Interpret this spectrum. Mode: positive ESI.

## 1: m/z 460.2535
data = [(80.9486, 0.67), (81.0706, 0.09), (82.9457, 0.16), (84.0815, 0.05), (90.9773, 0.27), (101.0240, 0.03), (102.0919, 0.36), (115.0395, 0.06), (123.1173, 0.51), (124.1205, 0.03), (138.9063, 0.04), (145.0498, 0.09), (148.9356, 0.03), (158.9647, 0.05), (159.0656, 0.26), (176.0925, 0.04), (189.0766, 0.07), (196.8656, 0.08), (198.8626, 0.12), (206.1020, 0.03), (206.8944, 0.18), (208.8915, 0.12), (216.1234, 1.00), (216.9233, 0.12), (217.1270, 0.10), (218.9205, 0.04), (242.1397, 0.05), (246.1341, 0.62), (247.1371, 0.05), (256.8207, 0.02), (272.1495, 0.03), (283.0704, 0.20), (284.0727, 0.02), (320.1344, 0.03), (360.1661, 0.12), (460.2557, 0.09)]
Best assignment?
Fragments with one fitting formula: 115.0395 C5H7O3+, 102.0919 C5H12NO+, 84.0815 C5H10N+, 81.0706 C6H9+. Elutes at 1.2 min.

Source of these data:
Acquired on: Q Exactive Plus
This injection: run type: pooled QC
Study: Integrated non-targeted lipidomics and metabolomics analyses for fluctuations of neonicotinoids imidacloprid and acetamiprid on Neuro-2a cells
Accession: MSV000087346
